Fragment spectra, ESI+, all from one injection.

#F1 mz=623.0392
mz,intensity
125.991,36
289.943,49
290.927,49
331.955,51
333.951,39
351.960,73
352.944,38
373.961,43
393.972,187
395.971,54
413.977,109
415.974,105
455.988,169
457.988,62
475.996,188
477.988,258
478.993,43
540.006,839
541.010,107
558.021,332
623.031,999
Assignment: Likely inorganic or metal-containing ion. This scan alone may not settle the call. tR 291 s.

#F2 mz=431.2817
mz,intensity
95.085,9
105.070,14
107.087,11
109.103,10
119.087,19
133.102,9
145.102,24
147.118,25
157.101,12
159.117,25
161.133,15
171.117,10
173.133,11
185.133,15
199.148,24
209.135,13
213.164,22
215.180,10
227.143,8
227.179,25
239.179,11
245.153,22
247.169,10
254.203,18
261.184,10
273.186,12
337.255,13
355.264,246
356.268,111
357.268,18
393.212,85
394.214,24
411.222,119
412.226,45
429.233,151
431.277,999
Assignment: Ion formula C24H40NaO5+; adduct and structure open. This scan alone may not settle the call. tR 314 s.

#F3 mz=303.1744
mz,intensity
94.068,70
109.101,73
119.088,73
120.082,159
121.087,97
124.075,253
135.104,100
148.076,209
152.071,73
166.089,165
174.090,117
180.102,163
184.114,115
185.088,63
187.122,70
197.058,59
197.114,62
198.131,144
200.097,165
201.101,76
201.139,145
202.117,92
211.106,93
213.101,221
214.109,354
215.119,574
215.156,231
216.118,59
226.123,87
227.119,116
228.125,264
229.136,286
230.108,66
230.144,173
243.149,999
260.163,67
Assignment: Tentative composition C17H23N2O3+. This scan alone may not settle the call. tR 287 s.
Assigned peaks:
m/z 109.101 C8H13+
m/z 120.082 C8H10N+
m/z 121.087 C5H13O3+
m/z 124.075 C7H10NO+
m/z 148.076 C9H10NO+
m/z 152.071 C8H10NO2+
m/z 174.090 C11H12NO+
m/z 180.102 C10H14NO2+
m/z 187.122 C12H15N2+
m/z 197.114 C11H17O3+
m/z 201.139 C13H17N2+
m/z 211.106 C10H15N2O3+ loss of C7H8
m/z 213.101 C13H13N2O+ loss of C4H10O2
m/z 215.119 C13H15N2O+ loss of C4H8O2
m/z 226.123 C15H16NO+ loss of C2H7NO2
m/z 227.119 C14H15N2O+ loss of C3H8O2
m/z 243.149 C15H19N2O+ loss of C2H4O2
m/z 260.163 C16H22NO2+ loss of HNCO
Candidates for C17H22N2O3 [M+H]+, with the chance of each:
CCC1=C(C)C(=O)NC1=Cc1[nH]c(C)c(CCC(=O)O)c1C (0.13)
CCC1=C(CC)C(=Cc2[nH]cc(CCC(=O)O)c2C)NC1=O (0.03)
other (0.84)

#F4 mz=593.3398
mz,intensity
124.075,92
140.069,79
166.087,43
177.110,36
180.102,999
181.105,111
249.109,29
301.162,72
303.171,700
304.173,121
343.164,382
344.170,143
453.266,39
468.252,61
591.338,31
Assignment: Tentative composition C33H45N4O6+. This scan alone may not settle the call. tR 319 s.
Assigned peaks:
m/z 124.075 C7H10NO+
m/z 140.069 C7H10NO2+
m/z 166.087 C9H12NO2+
m/z 180.102 C10H14NO2+
Candidates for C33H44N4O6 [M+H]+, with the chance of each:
Urobilinogen, CCC1=C(C)C(Cc2[nH]c(Cc3[nH]c(CC4NC(=O)C(C)=C4CC)c(C)c3CCC(=O)O)c(CCC(=O)O)c2C)NC1=O (0.30)
CCC1=C(C)C(Cc2[nH]c(Cc3[nH]c(CC4NC(=O)C(CC)=C4C)c(C)c3CCC(=O)O)c(CCC(=O)O)c2C)NC1=O (0.03)
other (0.67)

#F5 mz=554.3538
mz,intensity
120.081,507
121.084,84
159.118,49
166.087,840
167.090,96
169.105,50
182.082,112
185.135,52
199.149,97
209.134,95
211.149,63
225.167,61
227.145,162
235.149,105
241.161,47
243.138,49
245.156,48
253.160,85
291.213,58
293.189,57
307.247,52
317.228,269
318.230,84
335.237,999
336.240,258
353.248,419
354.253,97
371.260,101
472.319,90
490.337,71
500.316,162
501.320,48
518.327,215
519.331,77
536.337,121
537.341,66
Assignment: Likely formula C33H47NO6 ([M+H]+, ion C33H48NO6+). Class: Steroids and steroid derivatives. tR 318 s.
Assigned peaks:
m/z 120.081 C8H10N+
m/z 166.087 C9H12NO2+
m/z 182.082 C9H12NO3+
m/z 199.149 C15H19+
m/z 211.149 C16H19+
m/z 235.149 C18H19+
m/z 243.138 C16H19O2+
m/z 291.213 C15H31O5+
m/z 293.189 C21H25O+
m/z 307.247 C16H35O5+
m/z 353.248 C24H33O2+
m/z 472.319 C32H42NO2+ loss of CH6O4
m/z 500.316 C33H42NO3+ loss of 3 H2O
m/z 518.327 C33H44NO4+ loss of 2 H2O
m/z 536.337 C33H46NO5+ loss of H2O
Candidates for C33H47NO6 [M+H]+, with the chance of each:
CC(CCC(=O)NC(Cc1ccccc1)C(=O)O)C1CCC2C3C(=O)CC4CC(O)CCC4(C)C3CC(O)C12C (in silico) (0.20)
other (0.80)

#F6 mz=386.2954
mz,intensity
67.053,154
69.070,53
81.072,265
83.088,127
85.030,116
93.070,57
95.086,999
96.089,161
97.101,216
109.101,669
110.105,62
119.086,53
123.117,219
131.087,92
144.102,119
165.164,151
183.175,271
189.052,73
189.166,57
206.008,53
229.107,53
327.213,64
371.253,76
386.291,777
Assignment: Likely formula C21H39NO5 ([M+H]+, ion C21H40NO5+). tR 320 s.
Assigned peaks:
m/z 67.053 C5H7+
m/z 69.070 C5H9+
m/z 93.070 C7H9+
m/z 95.086 C7H11+
m/z 97.101 C7H13+
m/z 109.101 C8H13+
m/z 119.086 C9H11+
m/z 123.117 C9H15+
m/z 144.102 C7H14NO2+
m/z 165.164 C12H21+
m/z 183.175 C12H23O+
m/z 229.107 C11H17O5+
m/z 327.213 C18H31O5+ loss of C3H9N
m/z 386.291 C21H40NO5+ precursor

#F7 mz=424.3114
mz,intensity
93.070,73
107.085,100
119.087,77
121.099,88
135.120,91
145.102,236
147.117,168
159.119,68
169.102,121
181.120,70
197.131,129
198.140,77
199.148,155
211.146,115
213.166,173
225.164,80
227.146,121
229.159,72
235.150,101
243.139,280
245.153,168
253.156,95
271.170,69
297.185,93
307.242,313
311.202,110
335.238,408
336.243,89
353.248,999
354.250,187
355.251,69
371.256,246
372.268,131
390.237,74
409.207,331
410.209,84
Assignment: Likely 3-alpha-7-beta-12-keto, CC(CCC(=O)O)C1CCC2C3C(O)CC4CC(O)CCC4(C)C3CC(=O)C12C (C24H38O5, [M+NH4]+). Class: Steroids and steroid derivatives. tR 297 s.
Assigned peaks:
m/z 93.070 C7H9+
m/z 107.085 C8H11+
m/z 121.099 C9H13+
m/z 145.102 C11H13+
m/z 147.117 C11H15+
m/z 169.102 C13H13+
m/z 181.120 C11H17O2+
m/z 197.131 C15H17+
m/z 199.148 C15H19+
m/z 211.146 C16H19+
m/z 225.164 C17H21+
m/z 229.159 C16H21O+
m/z 235.150 C11H23O5+
m/z 307.242 C23H31+
m/z 311.202 C21H27O2+
m/z 335.238 C24H31O+ loss of H11NO4
m/z 353.248 C24H33O2+ loss of H9NO3
m/z 371.256 C24H35O3+ loss of 2 H2O + NH3
Candidates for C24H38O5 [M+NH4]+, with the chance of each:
3-alpha-7-beta-12-keto, CC(CCC(=O)O)C1CCC2C3C(O)CC4CC(O)CCC4(C)C3CC(=O)C12C (0.72)
CC(CCC(=O)O)C1CC(=O)C2C3CCC4CC(O)CCC4(C)C3CC(O)C12C (0.03)
other (0.25)

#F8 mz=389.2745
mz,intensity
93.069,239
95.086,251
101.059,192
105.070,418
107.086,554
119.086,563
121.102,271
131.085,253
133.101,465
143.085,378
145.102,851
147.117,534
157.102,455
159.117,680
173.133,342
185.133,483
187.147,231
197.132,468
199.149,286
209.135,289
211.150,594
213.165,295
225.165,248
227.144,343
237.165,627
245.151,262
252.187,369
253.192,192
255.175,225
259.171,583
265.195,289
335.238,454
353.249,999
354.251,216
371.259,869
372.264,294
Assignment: [M+H-H2O]+ of C24H38O5; a weak lead is 7-Ketodeoxycholic acid, CC(CCC(=O)O)C1CCC2C3C(=O)CC4CC(O)CCC4(C)C3CC(O)C12C or something close to it. Class: Steroids and steroid derivatives. This scan alone may not settle the call. tR 310 s.
Assigned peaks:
m/z 93.069 C7H9+
m/z 95.086 C7H11+
m/z 101.059 C5H9O2+
m/z 105.070 C8H9+
m/z 107.086 C8H11+
m/z 119.086 C9H11+
m/z 121.102 C9H13+
m/z 131.085 C10H11+
m/z 133.101 C10H13+
m/z 143.085 C11H11+
m/z 145.102 C11H13+
m/z 147.117 C11H15+
m/z 157.102 C12H13+
m/z 159.117 C12H15+
m/z 173.133 C13H17+
m/z 185.133 C14H17+
m/z 187.147 C14H19+
m/z 197.132 C15H17+
m/z 199.149 C15H19+
m/z 211.150 C16H19+
m/z 225.165 C17H21+
m/z 227.144 C16H19O+
m/z 245.151 C16H21O2+
m/z 253.192 C19H25+
m/z 255.175 C18H23O+
m/z 259.171 C17H23O2+
m/z 335.238 C24H31O+ loss of 3 H2O
m/z 353.249 C24H33O2+ loss of 2 H2O
m/z 371.259 C24H35O3+ loss of H2O
Candidates, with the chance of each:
7-Ketodeoxycholic acid, CC(CCC(=O)O)C1CCC2C3C(=O)CC4CC(O)CCC4(C)C3CC(O)C12C as [M+H-H2O]+ (0.18)
CC(CCC(=O)O)C1CCC2C3=CCC4CC(O)CCC4(C)C3=CC(O)C21C as [M+H]+ (0.04)
other (0.78)

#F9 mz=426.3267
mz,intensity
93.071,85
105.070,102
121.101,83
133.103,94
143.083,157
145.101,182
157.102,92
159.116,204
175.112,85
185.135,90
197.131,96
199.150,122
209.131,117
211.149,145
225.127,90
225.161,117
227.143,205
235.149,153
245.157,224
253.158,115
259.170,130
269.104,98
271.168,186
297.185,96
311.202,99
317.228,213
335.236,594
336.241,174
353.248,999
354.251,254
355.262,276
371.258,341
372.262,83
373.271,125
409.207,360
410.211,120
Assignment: Ion formula C24H44NO5+; adduct and structure open. Some main peaks are unassigned, so the spectrum may be mixed. tR 292 s.

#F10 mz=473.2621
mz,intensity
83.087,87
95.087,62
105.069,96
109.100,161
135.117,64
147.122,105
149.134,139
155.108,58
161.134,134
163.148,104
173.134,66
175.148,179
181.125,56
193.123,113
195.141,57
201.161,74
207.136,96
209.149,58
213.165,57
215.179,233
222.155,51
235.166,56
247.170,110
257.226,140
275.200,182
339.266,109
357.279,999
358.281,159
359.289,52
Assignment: [M+H]+ of C24H40O7S; probably Ursodeoxycholic acid 3-sulfate, CC(CCC(=O)O)C1CCC2C3C(O)CC4CC(OS(=O)(=O)O)CCC4(C)C3CCC12C or a near isomer. Class: Steroids and steroid derivatives. tR 308 s.
Assigned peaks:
m/z 83.087 C6H11+
m/z 95.087 C7H11+
m/z 105.069 C8H9+
m/z 109.100 C8H13+
m/z 135.117 C10H15+
m/z 161.134 C9H21S+
m/z 163.148 C12H19+
m/z 173.134 C10H21S+
m/z 175.148 C13H19+
m/z 201.161 C15H21+
m/z 207.136 C13H19O2+
m/z 235.166 C15H23O2+
m/z 357.279 C21H41O2S+

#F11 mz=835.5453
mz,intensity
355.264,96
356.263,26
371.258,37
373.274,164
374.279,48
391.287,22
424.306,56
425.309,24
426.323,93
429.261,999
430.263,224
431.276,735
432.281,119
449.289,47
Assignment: Tentative composition C48H76NaO10+. tR 311 s.
Assigned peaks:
m/z 355.264 C24H35O2+
m/z 373.274 C24H37O3+

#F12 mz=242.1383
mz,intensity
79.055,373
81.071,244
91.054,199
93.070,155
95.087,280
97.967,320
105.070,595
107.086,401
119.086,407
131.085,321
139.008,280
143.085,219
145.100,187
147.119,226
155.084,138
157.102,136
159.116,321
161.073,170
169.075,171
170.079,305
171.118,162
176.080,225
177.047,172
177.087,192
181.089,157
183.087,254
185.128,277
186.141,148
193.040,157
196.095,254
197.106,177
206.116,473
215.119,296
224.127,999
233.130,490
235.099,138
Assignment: Tentative composition C12H20NO4+. tR 312 s.
Assigned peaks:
m/z 79.055 C6H7+
m/z 81.071 C6H9+
m/z 91.054 C7H7+
m/z 93.070 C7H9+
m/z 95.087 C7H11+
m/z 105.070 C8H9+
m/z 107.086 C8H11+
m/z 119.086 C9H11+
m/z 131.085 C10H11+
m/z 143.085 C11H11+ loss of CH9NO4
m/z 145.100 C11H13+ loss of CH7NO4
m/z 170.079 C8H12NO3+ loss of C4H8O
m/z 196.095 C10H14NO3+ loss of C2H6O
m/z 206.116 C12H16NO2+ loss of 2 H2O
m/z 224.127 C12H18NO3+ loss of H2O

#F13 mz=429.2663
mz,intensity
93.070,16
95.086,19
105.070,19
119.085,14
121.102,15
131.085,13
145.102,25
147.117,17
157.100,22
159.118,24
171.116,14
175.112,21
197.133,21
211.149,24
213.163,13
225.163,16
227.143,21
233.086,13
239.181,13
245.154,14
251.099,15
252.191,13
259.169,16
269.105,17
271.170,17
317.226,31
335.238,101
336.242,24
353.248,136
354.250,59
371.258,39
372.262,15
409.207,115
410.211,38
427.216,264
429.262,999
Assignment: Tentative composition C24H38NaO5+. This scan alone may not settle the call. tR 294 s.

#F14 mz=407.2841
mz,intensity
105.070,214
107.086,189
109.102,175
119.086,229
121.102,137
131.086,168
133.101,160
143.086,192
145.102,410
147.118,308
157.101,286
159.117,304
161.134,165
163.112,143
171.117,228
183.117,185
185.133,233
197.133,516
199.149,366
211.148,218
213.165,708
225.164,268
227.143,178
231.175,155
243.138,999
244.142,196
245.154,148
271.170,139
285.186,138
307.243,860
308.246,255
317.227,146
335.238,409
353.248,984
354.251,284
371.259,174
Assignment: Tentative composition C24H39O5+. Another ion of the same compound would help confirm this. tR 295 s.
Assigned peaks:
m/z 105.070 C8H9+
m/z 107.086 C8H11+
m/z 109.102 C8H13+
m/z 119.086 C9H11+
m/z 121.102 C9H13+
m/z 131.086 C10H11+
m/z 133.101 C10H13+
m/z 143.086 C11H11+
m/z 145.102 C11H13+
m/z 147.118 C11H15+
m/z 157.101 C12H13+
m/z 159.117 C12H15+
m/z 161.134 C12H17+
m/z 163.112 C11H15O+
m/z 171.117 C13H15+
m/z 183.117 C14H15+
m/z 185.133 C14H17+
m/z 197.133 C15H17+
m/z 199.149 C15H19+
m/z 211.148 C16H19+
m/z 213.165 C16H21+
m/z 231.175 C16H23O+
m/z 245.154 C16H21O2+
m/z 335.238 C24H31O+ loss of H8O4
m/z 353.248 C24H33O2+ loss of 3 H2O
m/z 371.259 C24H35O3+ loss of 2 H2O

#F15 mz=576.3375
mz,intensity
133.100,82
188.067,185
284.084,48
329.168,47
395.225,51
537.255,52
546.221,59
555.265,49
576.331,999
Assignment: Tentative composition C33H47NNaO6+. This scan alone may not settle the call. tR 320 s.
Assigned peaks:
m/z 188.067 C9H11NNaO2+
m/z 329.168 C18H26NaO4+
m/z 576.331 C33H47NNaO6+ precursor

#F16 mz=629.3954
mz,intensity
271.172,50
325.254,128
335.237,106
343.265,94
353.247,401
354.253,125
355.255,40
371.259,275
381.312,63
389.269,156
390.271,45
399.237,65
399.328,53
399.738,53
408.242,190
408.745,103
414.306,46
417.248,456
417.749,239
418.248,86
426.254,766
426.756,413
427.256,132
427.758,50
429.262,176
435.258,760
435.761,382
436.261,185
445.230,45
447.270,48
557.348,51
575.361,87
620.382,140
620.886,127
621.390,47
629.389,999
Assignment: Likely formula C33H56O11 ([M+H]+, ion C33H57O11+). Another ion of the same compound would help confirm this. tR 296 s.
Assigned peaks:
m/z 325.254 C23H33O+
m/z 343.265 C23H35O2+
m/z 353.247 C17H37O7+
m/z 389.269 C24H37O4+
m/z 399.237 C21H35O7+
m/z 399.328 C27H43O2+
m/z 417.248 C21H37O8+
m/z 435.258 C21H39O9+
m/z 557.348 C33H49O7+ loss of H8O4
m/z 575.361 C33H51O8+ loss of 3 H2O
m/z 629.389 C33H57O11+ precursor

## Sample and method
Source: Homo sapiens
Acquired on: maXis
Preparation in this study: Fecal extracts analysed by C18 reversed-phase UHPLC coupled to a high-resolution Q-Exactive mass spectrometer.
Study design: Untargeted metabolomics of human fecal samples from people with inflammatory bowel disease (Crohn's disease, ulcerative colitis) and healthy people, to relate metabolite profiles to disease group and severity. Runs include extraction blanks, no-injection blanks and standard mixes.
Clinical group: Crohn's disease
Material: feces
Dataset: IBD Severity Part 2 Human Samples
Repository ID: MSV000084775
